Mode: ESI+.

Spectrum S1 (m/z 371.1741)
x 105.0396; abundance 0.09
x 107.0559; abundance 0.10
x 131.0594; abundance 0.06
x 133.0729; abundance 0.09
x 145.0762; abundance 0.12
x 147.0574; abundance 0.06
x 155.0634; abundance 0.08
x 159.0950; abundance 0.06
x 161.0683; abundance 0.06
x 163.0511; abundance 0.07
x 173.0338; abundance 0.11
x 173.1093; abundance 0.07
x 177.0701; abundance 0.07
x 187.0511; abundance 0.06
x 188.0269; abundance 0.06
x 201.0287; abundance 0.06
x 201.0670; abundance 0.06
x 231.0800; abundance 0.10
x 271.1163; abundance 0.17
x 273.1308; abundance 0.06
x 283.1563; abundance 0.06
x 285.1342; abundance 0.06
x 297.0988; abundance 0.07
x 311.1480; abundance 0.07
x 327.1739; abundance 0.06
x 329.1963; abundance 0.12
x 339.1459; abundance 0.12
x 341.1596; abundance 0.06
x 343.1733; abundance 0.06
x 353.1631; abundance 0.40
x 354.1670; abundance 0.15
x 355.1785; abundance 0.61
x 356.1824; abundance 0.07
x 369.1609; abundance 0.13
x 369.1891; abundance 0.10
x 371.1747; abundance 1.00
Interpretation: Precursor loses H2O to 353.1631. Formula: undetermined. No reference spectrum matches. RT 3.4 min.

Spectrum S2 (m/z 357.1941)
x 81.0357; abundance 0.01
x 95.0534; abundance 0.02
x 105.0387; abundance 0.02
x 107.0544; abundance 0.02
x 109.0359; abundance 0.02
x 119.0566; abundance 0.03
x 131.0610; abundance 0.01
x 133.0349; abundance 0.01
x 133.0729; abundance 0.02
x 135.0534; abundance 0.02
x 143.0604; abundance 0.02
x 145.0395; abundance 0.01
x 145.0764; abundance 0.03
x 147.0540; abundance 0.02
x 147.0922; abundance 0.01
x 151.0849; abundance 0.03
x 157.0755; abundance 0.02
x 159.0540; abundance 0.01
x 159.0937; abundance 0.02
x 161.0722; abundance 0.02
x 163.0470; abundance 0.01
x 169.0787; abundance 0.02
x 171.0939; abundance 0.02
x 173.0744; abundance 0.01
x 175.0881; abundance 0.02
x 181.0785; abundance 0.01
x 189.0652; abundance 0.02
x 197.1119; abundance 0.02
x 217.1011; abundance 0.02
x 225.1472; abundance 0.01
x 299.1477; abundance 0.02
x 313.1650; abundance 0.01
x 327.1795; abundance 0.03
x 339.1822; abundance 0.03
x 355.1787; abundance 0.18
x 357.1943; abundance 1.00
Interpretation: Precursor loses H2O to 339.1822. Ranked ion formulas (unconfirmed): C17H30N2O4P+ (50% of fragment height). Top candidate: [M+H]+ of C17H29N2O4P. Assuming C17H30N2O4P+: fragments: 339.1822 C17H28N2O3P+, 145.0395 C8H5N2O+. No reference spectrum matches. RT 3.4 min.

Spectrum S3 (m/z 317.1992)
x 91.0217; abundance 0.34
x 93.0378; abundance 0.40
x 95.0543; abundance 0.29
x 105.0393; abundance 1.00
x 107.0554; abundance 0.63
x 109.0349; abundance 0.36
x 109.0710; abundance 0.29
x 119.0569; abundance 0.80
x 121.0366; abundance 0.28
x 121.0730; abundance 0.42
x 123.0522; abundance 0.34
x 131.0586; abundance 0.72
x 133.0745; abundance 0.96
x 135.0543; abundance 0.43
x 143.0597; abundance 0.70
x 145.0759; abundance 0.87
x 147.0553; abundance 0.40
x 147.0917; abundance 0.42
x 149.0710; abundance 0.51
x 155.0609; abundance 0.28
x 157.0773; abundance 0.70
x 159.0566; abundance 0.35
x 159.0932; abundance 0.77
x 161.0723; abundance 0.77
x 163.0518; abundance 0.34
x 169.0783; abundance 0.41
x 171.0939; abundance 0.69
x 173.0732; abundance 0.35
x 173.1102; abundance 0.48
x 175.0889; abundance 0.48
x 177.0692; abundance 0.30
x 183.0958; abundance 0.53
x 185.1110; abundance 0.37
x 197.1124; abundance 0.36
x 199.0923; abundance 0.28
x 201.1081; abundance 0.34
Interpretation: Low-mass fragments fit 155.0609 C10H7N2+. Formula: undetermined. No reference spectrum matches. RT 3.4 min.

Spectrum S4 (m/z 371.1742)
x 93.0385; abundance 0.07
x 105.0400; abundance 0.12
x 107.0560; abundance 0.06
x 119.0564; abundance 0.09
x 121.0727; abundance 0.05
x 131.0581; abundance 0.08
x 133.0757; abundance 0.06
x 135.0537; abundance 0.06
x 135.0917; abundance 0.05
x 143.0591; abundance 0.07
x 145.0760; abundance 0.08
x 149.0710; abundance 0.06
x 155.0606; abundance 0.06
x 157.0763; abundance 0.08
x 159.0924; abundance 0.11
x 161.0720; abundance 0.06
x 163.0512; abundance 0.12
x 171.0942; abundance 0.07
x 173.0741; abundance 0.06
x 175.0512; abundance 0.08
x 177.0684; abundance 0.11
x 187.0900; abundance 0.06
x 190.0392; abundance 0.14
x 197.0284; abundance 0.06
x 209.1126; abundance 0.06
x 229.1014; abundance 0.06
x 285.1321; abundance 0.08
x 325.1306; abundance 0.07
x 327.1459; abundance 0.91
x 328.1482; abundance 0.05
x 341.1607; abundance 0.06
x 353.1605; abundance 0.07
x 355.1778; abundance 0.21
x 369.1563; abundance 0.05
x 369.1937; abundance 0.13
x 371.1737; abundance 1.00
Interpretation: Low-mass fragments fit 155.0606 C10H7N2+. Formula: undetermined. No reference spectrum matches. RT 3.5 min.

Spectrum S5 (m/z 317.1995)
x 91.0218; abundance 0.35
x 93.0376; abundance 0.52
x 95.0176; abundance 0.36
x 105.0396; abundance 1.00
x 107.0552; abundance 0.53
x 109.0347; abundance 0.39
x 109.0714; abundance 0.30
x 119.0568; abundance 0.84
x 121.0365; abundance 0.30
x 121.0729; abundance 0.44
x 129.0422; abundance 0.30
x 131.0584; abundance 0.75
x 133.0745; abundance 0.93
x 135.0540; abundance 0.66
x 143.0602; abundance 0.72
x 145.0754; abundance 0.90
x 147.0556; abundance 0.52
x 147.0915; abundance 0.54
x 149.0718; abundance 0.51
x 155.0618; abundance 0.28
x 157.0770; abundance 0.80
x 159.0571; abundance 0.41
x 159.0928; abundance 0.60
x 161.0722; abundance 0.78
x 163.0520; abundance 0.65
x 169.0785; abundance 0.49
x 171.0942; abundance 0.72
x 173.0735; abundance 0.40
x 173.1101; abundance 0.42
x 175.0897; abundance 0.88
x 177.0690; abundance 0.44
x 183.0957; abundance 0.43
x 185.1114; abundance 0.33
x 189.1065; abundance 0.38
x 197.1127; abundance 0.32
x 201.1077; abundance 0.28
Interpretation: Formula: undetermined. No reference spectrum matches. RT 3.6 min.

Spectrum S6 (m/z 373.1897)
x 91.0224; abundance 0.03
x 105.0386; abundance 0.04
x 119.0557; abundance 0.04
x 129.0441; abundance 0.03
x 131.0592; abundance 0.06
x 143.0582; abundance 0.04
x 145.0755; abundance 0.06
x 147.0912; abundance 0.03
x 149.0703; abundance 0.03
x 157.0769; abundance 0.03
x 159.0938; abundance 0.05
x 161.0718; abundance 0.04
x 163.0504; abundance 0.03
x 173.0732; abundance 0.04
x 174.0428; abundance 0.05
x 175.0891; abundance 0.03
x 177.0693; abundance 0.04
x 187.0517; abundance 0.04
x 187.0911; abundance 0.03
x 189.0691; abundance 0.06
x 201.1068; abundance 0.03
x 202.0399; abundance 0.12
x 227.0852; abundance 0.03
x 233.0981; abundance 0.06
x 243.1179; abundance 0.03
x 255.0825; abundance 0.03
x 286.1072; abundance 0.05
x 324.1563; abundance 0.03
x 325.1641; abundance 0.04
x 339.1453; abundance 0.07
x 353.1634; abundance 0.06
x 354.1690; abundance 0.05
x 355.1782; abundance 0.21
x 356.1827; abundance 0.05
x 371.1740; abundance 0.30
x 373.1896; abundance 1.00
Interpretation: Precursor loses H2O to 355.1782. Formula: undetermined. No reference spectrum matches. RT 3.6 min.

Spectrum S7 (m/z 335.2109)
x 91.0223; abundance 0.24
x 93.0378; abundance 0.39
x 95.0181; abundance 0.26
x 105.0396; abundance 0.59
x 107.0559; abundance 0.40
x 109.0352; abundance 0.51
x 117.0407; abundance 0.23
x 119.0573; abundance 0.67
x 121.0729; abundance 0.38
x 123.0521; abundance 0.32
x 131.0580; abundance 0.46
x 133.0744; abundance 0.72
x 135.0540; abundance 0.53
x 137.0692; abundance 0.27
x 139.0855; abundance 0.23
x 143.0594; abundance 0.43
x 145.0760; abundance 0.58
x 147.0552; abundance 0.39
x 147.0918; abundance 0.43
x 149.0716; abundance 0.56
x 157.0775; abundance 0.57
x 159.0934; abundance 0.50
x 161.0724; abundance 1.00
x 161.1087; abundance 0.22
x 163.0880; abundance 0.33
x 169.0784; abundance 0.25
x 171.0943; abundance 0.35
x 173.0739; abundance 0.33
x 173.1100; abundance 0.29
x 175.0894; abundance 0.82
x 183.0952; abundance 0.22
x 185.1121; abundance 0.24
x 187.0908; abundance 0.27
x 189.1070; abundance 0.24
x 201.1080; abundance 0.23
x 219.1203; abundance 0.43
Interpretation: Formula: undetermined. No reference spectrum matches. RT 3.6 min.

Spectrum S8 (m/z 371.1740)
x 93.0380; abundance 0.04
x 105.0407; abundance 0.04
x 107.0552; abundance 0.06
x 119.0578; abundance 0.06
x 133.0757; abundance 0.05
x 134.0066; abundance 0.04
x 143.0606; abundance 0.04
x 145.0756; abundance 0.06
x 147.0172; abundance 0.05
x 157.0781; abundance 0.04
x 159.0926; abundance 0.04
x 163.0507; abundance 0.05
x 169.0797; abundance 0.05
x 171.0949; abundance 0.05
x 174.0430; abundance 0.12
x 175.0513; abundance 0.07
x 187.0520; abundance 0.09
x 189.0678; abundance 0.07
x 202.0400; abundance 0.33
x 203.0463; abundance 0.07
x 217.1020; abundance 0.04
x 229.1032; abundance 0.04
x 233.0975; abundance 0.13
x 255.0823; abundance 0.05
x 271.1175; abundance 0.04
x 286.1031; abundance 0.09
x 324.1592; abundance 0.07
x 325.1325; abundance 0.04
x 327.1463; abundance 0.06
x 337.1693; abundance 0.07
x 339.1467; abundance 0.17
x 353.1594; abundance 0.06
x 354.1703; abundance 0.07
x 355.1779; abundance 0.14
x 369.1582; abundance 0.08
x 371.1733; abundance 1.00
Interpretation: Precursor loses CH4O to 339.1467, C2H6O to 325.1325. Formula: undetermined. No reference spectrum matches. RT 3.6 min.

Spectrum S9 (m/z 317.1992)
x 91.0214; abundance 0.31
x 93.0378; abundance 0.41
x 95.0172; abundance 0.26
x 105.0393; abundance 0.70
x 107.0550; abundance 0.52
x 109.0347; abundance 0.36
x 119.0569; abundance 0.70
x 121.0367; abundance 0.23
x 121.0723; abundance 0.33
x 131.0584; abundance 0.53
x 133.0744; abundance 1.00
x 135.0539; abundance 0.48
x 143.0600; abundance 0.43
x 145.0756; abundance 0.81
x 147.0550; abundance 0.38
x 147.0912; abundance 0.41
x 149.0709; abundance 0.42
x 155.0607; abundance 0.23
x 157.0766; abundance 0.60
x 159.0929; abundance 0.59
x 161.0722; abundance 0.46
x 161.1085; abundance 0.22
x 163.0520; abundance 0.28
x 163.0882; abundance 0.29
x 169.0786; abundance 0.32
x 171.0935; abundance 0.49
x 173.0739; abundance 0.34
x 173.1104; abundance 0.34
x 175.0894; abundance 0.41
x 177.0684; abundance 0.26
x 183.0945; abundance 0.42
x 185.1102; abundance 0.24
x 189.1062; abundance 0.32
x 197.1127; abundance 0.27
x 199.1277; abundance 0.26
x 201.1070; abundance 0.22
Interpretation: Low-mass fragments fit 155.0607 C10H7N2+. Formula: undetermined. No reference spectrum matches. RT 3.6 min.

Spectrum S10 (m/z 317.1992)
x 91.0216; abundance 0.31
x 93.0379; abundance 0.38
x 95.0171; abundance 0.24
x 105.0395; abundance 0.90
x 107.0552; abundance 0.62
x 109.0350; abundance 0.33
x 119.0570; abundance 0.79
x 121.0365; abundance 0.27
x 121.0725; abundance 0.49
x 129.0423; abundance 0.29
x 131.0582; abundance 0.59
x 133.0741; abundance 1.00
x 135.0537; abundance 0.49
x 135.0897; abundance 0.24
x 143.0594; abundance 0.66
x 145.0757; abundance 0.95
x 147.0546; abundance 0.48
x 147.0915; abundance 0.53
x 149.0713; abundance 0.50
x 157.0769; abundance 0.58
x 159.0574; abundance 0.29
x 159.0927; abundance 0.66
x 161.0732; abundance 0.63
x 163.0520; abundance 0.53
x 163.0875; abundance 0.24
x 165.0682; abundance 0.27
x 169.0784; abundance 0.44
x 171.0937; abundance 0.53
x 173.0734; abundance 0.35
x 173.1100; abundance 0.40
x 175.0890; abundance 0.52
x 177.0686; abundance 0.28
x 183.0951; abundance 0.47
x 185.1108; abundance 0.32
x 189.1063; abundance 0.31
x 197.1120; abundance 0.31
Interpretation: Formula: undetermined. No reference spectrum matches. RT 3.6 min.

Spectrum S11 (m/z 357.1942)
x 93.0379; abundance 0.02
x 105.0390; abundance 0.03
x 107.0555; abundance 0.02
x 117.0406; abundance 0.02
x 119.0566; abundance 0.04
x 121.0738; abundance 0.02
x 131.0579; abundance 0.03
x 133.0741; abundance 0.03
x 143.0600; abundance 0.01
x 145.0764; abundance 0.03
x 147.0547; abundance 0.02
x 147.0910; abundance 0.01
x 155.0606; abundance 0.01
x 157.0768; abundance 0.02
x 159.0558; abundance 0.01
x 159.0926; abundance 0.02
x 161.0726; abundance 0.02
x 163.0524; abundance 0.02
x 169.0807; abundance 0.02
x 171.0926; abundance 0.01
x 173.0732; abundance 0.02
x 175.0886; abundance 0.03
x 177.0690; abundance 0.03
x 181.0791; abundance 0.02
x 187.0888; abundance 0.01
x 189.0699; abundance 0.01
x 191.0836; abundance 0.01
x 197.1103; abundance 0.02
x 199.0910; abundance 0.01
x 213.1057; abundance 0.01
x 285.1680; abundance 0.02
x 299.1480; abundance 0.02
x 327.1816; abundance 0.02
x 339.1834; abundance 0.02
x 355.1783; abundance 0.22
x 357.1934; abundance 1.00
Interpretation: Ranked ion formulas (unconfirmed): C17H30N2O4P+ (37% of fragment height). Top candidate: [M+H]+ of C17H29N2O4P. Assuming C17H30N2O4P+: assigned ions: 339.1834 C17H28N2O3P+, 191.0836 C8H16O3P+, 189.0699 C15H9+, 177.0690 C14H9+, 163.0524 C6H12O3P+, 159.0558 C9H7N2O+, 155.0606 C10H7N2+, 147.0547 C8H7N2O+. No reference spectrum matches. RT 3.7 min.

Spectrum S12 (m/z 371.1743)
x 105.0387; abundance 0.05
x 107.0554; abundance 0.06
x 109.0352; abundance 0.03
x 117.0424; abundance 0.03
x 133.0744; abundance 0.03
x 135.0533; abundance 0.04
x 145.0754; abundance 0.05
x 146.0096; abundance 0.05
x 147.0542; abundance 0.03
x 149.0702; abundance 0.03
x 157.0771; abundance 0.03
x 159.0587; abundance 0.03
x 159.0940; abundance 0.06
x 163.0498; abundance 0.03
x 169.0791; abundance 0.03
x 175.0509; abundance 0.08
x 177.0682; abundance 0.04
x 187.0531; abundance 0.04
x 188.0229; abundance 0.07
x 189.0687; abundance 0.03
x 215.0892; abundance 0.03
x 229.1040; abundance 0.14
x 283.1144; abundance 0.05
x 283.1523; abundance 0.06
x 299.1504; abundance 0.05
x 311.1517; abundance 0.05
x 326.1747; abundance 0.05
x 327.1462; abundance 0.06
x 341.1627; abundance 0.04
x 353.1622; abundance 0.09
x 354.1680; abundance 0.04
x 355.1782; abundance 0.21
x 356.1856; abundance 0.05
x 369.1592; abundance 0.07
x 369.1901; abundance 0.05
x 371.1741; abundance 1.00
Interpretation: Precursor loses H2O to 353.1622, CH2O to 341.1627, C2H4O2 to 311.1517. Low-mass fragments fit 163.0498 C8H7N2O2+. Formula: undetermined. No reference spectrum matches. RT 3.7 min.

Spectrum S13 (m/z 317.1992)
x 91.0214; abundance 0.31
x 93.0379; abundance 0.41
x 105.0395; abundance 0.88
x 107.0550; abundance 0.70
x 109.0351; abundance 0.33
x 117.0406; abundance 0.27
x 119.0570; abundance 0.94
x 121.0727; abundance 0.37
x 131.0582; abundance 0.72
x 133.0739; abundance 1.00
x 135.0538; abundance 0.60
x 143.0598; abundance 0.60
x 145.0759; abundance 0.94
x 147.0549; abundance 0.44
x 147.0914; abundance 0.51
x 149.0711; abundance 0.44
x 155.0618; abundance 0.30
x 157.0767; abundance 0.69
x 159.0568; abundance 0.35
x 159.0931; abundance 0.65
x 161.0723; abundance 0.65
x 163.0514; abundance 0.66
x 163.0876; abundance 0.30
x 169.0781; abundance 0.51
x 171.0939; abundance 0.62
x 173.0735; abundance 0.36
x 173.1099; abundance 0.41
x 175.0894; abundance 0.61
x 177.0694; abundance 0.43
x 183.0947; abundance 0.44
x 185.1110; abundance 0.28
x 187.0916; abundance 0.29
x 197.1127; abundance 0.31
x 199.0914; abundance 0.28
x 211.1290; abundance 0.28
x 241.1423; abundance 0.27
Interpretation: Formula: undetermined. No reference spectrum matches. RT 3.7 min.

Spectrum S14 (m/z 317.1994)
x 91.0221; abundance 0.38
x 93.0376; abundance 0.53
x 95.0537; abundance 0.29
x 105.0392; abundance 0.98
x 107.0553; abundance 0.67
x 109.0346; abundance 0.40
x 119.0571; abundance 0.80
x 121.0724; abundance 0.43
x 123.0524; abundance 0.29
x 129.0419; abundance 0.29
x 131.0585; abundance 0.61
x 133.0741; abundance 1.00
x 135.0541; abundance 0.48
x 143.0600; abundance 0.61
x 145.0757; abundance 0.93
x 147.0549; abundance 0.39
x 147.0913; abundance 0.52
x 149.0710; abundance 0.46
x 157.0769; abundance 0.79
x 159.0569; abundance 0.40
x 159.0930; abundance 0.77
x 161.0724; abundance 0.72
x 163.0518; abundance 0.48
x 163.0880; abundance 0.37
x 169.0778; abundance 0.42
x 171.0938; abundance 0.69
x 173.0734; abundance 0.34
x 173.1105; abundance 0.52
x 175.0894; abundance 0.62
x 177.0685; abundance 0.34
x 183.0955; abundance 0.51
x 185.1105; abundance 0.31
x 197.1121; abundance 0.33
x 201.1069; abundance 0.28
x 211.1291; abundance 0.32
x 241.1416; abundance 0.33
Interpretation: Formula: undetermined. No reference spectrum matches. RT 3.7 min.

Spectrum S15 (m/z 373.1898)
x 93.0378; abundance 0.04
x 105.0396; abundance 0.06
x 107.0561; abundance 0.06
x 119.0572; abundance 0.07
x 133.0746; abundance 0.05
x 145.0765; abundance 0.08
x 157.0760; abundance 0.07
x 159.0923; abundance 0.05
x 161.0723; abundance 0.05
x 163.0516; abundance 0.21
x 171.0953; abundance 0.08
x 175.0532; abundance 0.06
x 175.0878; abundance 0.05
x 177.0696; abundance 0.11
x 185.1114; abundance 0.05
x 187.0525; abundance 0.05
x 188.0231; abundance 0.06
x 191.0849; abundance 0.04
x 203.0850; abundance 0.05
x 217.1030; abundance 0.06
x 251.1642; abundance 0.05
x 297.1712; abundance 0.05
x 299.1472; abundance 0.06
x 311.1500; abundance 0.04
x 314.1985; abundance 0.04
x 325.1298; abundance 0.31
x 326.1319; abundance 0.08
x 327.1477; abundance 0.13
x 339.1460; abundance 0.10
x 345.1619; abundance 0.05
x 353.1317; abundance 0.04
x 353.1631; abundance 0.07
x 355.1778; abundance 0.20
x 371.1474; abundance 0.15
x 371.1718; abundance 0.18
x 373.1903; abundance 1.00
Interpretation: Precursor loses H2O to 355.1778, C2H6O to 327.1477. Formula: undetermined. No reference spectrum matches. RT 3.7 min.

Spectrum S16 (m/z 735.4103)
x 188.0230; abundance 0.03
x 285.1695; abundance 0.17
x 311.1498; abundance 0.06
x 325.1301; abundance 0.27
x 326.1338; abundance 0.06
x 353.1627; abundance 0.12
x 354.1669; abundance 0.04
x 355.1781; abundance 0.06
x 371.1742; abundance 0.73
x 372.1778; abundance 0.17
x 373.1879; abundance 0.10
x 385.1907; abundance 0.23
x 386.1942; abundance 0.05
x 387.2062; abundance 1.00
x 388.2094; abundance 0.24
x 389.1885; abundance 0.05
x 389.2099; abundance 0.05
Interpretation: Ranked ion formulas (unconfirmed): C35H63N2O12S+ (95% of fragment height). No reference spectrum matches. RT 3.8 min.

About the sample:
Organism: Lobophytum sp.
Acquired on: maXis
Run details: material: soft coral extract
Project: Soft Coral Lobophytum in Sabang Island 2020
